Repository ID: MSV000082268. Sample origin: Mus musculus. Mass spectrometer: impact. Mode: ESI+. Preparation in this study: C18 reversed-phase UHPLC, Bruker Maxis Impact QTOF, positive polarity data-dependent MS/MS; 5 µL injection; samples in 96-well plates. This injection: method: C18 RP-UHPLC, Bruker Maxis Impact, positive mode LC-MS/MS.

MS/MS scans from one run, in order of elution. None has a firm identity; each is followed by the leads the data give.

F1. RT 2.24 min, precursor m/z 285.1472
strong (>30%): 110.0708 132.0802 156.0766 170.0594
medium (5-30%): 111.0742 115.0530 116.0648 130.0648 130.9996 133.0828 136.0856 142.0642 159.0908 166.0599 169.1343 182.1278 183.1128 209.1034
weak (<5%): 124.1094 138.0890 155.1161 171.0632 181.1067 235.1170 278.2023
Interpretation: Small ions: 169.1343 C9H17N2O+, 132.0802 C9H10N+. No confident formula. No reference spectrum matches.

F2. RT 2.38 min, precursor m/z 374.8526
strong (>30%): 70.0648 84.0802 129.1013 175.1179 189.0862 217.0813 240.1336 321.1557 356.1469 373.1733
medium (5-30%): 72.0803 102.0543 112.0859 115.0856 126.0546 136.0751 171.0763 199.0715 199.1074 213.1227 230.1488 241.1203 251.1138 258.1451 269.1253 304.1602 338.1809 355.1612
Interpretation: Small ions: 115.0856 C5H11N2O+, 102.0543 C4H8NO2+, 84.0802 C5H10N+, 72.0803 C4H10N+, 70.0648 C4H8N+. Often a marker: 84.0802 (lysine or pipecolate immonium), 70.0648 (proline immonium); isomers are possible. No confident formula. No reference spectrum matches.

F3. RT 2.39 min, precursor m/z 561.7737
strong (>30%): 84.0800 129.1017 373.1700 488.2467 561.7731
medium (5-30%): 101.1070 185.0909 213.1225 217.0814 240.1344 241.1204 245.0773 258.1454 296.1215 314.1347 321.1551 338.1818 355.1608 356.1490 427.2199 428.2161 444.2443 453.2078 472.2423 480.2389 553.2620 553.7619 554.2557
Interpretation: Small ions: 101.1070 C5H13N2+, 84.0800 C5H10N+. Often a marker: 84.0800 (lysine or pipecolate immonium); isomers are possible. No confident formula. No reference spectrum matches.

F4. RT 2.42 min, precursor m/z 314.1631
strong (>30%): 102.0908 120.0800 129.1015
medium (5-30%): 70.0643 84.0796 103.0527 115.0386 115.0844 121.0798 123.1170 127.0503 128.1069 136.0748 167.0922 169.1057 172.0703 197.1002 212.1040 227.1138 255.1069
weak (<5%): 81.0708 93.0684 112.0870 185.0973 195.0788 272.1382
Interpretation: Small ions: 123.1170 C9H15+, 84.0796 C5H10N+, 70.0643 C4H8N+. No confident formula. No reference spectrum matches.

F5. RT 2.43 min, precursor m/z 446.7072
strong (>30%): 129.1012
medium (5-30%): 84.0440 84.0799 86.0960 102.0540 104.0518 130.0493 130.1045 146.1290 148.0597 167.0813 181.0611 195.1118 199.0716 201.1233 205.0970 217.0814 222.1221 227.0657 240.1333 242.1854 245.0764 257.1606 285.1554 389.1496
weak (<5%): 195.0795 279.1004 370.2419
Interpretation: Small ions: 146.1290 C6H16N3O+, 130.0493 C5H8NO3+, 102.0540 C4H8NO2+, 86.0960 C5H12N+, 84.0799 C5H10N+, 84.0440 C4H6NO+. Often a marker: 86.0960 (leucine or isoleucine immonium), 84.0799 (lysine or pipecolate immonium), 84.0440 (glutamate or glutamine fragment); isomers are possible. No confident formula. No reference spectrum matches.

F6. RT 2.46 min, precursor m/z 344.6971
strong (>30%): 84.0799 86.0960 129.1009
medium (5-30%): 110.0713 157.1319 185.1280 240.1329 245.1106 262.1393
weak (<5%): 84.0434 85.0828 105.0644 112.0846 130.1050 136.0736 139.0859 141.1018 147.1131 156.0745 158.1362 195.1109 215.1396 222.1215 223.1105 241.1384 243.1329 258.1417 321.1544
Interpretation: Small ions: 86.0960 C5H12N+, 84.0799 C5H10N+. Often a marker: 86.0960 (leucine or isoleucine immonium), 84.0799 (lysine or pipecolate immonium); isomers are possible. No confident formula. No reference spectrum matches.

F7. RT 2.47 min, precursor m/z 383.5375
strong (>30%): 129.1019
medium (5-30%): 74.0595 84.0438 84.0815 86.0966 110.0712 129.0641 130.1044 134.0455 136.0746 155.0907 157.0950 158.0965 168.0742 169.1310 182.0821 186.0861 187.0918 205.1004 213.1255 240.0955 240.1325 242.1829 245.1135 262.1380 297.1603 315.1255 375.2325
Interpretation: Small ions: 86.0966 C5H12N+, 84.0815 C5H10N+, 84.0438 C4H6NO+, 74.0595 C3H8NO+. Often a marker: 84.0815 (lysine or pipecolate immonium); isomers are possible. No confident formula. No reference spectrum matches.

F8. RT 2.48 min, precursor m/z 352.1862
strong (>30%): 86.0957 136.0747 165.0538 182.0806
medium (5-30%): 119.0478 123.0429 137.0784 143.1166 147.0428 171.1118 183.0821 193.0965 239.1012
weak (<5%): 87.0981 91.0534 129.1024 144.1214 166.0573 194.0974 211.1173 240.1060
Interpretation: [M+H]+ of C17H25N3O5; a weak lead is Leu-Gly-Tyr, CC(C)CC(N)C(=O)NCC(=O)NC(Cc1ccc(O)cc1)C(=O)O or something close to it. (p = 0.51).
Fragment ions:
- 86.0957 C5H12N+
- 123.0429 C7H7O2+
- 136.0747 C8H10NO+
- 143.1166 C7H15N2O+
- 147.0428 C9H7O2+
- 165.0538 C9H9O3+
- 171.1118 C8H15N2O2+
- 182.0806 C9H12NO3+
- 193.0965 C10H13N2O2+
- 239.1012 C11H15N2O4+
Structure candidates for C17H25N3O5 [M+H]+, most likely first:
- Leu-Gly-Tyr, CC(C)CC(N)C(=O)NCC(=O)NC(Cc1ccc(O)cc1)C(=O)O 51%
- Ile-Gly-Tyr, CCC(C)C(N)C(=O)NCC(=O)NC(Cc1ccc(O)cc1)C(=O)O 7%
- Gly-Leu-Tyr, CC(C)CC(NC(=O)CN)C(=O)NC(Cc1ccc(O)cc1)C(=O)O 4%
- other 38%

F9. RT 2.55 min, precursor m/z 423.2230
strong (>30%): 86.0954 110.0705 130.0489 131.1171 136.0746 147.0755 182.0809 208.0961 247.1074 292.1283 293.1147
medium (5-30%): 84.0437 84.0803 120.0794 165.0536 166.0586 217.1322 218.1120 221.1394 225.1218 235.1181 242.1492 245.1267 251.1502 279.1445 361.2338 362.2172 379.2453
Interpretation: [M+H]+ of C20H30N4O6; a weak lead is Leu-Gln-Tyr, CC(C)CC(N)C(=O)NC(CCC(N)=O)C(=O)NC(Cc1ccc(O)cc1)C(=O)O or something close to it. (p = 0.52).
Fragment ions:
- 84.0437 C4H6NO+
- 84.0803 C5H10N+
- 86.0954 C5H12N+
- 110.0705 C5H8N3+
- 130.0489 C5H8NO3+
- 131.1171 C6H15N2O+
- 136.0746 C8H10NO+
- 147.0755 C5H11N2O3+
- 165.0536 C9H9O3+
- 182.0809 C9H12NO3+
- 208.0961 C11H14NO3+
- 217.1322 C13H17N2O+
- 218.1120 C8H16N3O4+
- 225.1218 C11H17N2O3+
- 242.1492 C11H20N3O3+
- 245.1267 C14H17N2O2+
- 247.1074 C13H15N2O3+
- 279.1445 C13H19N4O3+
- 292.1283 C14H18N3O4+
Structure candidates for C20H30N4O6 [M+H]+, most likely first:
- Leu-Gln-Tyr, CC(C)CC(N)C(=O)NC(CCC(N)=O)C(=O)NC(Cc1ccc(O)cc1)C(=O)O 41%
- Ile-Gln-Tyr, CCC(C)C(N)C(=O)NC(CCC(N)=O)C(=O)NC(Cc1ccc(O)cc1)C(=O)O 16%
- other 43%

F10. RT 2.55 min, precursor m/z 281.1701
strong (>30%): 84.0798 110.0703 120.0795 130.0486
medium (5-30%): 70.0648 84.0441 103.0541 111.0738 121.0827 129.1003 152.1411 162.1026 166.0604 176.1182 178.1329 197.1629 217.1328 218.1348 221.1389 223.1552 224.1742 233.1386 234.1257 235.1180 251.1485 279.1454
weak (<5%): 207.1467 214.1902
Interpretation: Small ions: 103.0541 C8H7+, 84.0798 C5H10N+, 84.0441 C4H6NO+, 70.0648 C4H8N+. Often a marker: 84.0798 (lysine or pipecolate immonium), 84.0441 (glutamate or glutamine fragment), 70.0648 (proline immonium); isomers are possible. No confident formula. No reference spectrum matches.

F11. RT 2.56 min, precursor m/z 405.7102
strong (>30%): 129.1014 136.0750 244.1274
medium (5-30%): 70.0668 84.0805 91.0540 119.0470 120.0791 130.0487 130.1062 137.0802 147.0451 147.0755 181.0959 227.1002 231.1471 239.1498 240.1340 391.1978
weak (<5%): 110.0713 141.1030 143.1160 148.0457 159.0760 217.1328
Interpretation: Small ions: 147.0755 C5H11N2O3+, 91.0540 C7H7+, 84.0805 C5H10N+. No confident formula. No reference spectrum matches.

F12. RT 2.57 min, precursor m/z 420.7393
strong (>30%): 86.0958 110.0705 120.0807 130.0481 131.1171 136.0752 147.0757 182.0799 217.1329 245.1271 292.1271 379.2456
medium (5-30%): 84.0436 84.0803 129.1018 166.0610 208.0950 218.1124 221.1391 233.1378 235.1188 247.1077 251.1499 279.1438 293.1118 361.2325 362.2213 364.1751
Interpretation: Small ions: 147.0757 C5H11N2O3+, 86.0958 C5H12N+, 84.0803 C5H10N+. Often a marker: 86.0958 (leucine or isoleucine immonium), 84.0803 (lysine or pipecolate immonium); isomers are possible. No confident formula. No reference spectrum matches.

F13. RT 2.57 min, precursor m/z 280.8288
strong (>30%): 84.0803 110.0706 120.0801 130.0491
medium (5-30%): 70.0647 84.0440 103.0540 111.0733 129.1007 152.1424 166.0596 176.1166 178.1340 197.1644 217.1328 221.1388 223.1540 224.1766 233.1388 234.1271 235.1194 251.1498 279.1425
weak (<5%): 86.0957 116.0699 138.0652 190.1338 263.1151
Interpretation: Small ions: 70.0647 C4H8N+. No confident formula. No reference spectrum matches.

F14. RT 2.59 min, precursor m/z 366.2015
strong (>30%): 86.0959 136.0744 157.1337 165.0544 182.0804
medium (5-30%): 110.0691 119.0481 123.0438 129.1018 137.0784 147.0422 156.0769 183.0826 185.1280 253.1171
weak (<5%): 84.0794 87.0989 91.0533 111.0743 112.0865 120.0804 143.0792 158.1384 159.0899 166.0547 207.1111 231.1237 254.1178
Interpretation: Ion C18H28N3O5+, likely [M+H]+ of C18H27N3O5; structure open. (p = 0.99).
Fragment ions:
- 84.0794 C5H10N+
- 86.0959 C5H12N+
- 112.0865 C5H10N3+
- 119.0481 C8H7O+
- 123.0438 C7H7O2+
- 129.1018 C6H13N2O+
- 136.0744 C8H10NO+
- 156.0769 C6H10N3O2+
- 157.1337 C8H17N2O+
- 165.0544 C9H9O3+
- 182.0804 C9H12NO3+
- 185.1280 C9H17N2O2+
- 207.1111 C11H15N2O2+
- 231.1237 C11H19O5+
- 253.1171 C12H17N2O4+
Structure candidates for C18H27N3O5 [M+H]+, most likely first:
- Ile-Ala-Tyr, CCC(C)C(N)C(=O)NC(C)C(=O)NC(Cc1ccc(O)cc1)C(=O)O 7%
- Leu-Ala-Tyr, CC(C)CC(N)C(=O)NC(C)C(=O)NC(Cc1ccc(O)cc1)C(=O)O 6%
- other 87%

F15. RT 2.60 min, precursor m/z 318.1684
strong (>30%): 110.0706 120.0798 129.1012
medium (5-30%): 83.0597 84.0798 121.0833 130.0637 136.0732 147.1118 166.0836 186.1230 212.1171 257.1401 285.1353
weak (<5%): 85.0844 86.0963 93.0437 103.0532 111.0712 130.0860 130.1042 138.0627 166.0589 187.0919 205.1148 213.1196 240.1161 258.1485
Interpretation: Best ion formula, uncertain: C13H24N3O6+. This spectrum alone may not be enough to confirm it. (p = 0.57).
Fragment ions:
- 83.0597 C4H7N2+
- 84.0798 C5H10N+
- 93.0437 C5H5N2+
- 103.0532 C8H7+
- 110.0706 C5H8N3+
- 129.1012 C6H13N2O+
- 130.0637 C9H8N+
- 147.1118 C6H15N2O2+
- 186.1230 C8H16N3O2+
Structure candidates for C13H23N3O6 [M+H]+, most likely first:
- Leu-Asp-Ala, CC(C)CC(N)C(=O)NC(CC(=O)O)C(=O)NC(C)C(=O)O 8%
- Ile-Asp-Ala, CCC(C)C(N)C(=O)NC(CC(=O)O)C(=O)NC(C)C(=O)O 5%
- other 87%

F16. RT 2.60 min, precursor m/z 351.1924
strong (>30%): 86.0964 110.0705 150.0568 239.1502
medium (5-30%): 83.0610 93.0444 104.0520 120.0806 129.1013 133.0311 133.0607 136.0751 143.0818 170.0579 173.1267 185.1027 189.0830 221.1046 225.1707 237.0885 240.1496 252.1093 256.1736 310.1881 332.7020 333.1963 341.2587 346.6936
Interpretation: Small ions: 86.0964 C5H12N+, 83.0610 C4H7N2+. Often a marker: 86.0964 (leucine or isoleucine immonium); isomers are possible. No confident formula. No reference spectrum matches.

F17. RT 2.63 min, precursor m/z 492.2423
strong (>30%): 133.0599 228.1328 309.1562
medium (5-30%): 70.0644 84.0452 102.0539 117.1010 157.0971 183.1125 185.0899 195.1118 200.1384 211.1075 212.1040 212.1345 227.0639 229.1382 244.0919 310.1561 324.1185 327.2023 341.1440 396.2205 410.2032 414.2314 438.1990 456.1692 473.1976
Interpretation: Best ion formula, uncertain: C23H34N5O7+. This spectrum alone may not be enough to confirm it. (p = 0.59).
Fragment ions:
- 70.0644 C4H8N+
- 84.0452 C4H6NO+
- 102.0539 C4H8NO2+
- 117.1010 C5H13N2O+
- 133.0599 C4H9N2O3+
- 157.0971 C7H13N2O2+
- 183.1125 C9H15N2O2+
- 185.0899 C6H11N5O2+•
- 195.1118 C10H15N2O2+
- 200.1384 C9H18N3O2+
- 211.1075 C10H15N2O3+
- 212.1345 C5H18N5O4+
- 228.1328 C10H18N3O3+
- 244.0919 C9H14N3O5+
- 309.1562 C14H21N4O4+
- 324.1185 C14H18N3O6+
- 327.2023 C15H27N4O4+
- 341.1440 C14H21N4O6+
- 396.2205 C18H30N5O5+ loss of C5H4O2
- 438.1990 C19H28N5O7+ loss of C4H6
Structure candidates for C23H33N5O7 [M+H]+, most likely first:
- CC(C)C(NC(=O)CN)C(=O)N1CC(O)CC1C(=O)NCC(=O)NC(Cc1ccccc1)C(=O)O (in silico) 10%
- other 90%

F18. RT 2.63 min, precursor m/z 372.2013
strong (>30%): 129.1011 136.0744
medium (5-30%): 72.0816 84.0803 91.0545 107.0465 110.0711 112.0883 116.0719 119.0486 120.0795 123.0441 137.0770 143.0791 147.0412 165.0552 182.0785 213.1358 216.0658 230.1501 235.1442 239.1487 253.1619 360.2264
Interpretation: Small ions: 91.0545 C7H7+, 84.0803 C5H10N+, 72.0816 C4H10N+. Often a marker: 84.0803 (lysine or pipecolate immonium); isomers are possible. No confident formula. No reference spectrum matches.

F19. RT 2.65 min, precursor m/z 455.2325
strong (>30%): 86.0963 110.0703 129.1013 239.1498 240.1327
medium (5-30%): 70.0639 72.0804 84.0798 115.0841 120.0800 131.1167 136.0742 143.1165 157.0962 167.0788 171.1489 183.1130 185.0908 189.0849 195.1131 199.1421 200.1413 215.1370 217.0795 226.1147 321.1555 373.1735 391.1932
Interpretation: Small ions: 86.0963 C5H12N+, 84.0798 C5H10N+, 72.0804 C4H10N+, 70.0639 C4H8N+. Often a marker: 86.0963 (leucine or isoleucine immonium), 84.0798 (lysine or pipecolate immonium), 70.0639 (proline immonium); isomers are possible. No confident formula. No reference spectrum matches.
